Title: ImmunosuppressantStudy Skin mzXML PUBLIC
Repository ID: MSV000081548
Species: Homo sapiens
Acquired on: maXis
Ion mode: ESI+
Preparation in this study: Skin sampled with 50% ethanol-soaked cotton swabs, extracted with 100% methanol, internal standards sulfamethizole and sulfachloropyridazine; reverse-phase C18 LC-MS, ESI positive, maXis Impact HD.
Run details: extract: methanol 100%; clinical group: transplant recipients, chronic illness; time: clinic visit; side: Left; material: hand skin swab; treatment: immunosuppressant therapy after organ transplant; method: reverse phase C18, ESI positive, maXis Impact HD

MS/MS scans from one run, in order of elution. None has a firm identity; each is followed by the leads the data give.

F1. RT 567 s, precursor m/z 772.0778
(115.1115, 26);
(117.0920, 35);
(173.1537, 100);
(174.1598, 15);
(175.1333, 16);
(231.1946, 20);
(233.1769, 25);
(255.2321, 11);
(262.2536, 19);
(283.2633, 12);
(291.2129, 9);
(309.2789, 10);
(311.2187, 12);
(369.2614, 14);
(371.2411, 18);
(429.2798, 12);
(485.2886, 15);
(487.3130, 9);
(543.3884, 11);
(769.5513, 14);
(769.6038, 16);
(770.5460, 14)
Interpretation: Low-mass fragments fit 117.0920 C6H13O2+.

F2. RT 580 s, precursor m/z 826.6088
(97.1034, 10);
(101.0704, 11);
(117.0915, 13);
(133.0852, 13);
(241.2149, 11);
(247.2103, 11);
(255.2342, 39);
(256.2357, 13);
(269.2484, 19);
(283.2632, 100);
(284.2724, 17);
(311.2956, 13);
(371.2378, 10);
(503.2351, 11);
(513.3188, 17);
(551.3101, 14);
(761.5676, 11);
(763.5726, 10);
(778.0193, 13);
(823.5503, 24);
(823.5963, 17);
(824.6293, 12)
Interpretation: Low-mass fragments fit 117.0915 C6H13O2+, 101.0704 C4H9N2O+.

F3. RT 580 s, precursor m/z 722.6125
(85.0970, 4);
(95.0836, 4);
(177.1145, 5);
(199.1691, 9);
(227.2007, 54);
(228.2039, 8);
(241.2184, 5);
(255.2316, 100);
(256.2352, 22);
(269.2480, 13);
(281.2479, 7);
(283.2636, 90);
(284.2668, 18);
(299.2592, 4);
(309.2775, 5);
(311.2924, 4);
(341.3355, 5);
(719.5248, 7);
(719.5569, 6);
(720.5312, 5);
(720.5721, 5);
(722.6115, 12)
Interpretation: Tentative formulas, best first: C40H84NO9+, score 0.25.

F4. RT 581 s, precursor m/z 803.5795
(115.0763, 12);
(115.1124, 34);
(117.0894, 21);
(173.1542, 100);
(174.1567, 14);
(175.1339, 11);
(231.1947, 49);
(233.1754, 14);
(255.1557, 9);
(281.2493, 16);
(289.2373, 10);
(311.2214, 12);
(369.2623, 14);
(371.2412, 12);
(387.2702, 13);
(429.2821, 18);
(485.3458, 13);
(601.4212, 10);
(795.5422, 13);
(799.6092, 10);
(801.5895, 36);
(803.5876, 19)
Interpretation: Low-mass fragments fit 173.1542 C10H21O2+, 115.1124 C7H15O+, 115.0763 C6H11O2+.

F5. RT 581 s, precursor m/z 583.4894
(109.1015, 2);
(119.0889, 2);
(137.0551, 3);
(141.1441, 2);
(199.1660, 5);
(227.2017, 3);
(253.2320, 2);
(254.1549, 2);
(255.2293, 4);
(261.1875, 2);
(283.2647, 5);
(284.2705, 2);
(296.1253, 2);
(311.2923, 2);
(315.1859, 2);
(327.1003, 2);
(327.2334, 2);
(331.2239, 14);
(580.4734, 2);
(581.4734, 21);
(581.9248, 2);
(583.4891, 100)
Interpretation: Low-mass fragments fit 109.1015 C8H13+.

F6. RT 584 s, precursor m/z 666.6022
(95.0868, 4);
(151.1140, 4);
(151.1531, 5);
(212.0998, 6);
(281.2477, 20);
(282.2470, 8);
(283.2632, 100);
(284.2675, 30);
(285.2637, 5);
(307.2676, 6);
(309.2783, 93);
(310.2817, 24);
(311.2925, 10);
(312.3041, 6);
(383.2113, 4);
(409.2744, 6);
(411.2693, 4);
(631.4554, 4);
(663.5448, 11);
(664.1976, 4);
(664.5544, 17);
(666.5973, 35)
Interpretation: Ion formula probably C41H80NO5+. A better scan would help confirm this.
Fragment ions: m/z 666.5973 C41H80NO5+ precursor; m/z 311.2925 C20H39O2+; m/z 309.2783 C20H37O2+; m/z 283.2632 C18H35O2+; m/z 281.2477 C18H33O2+
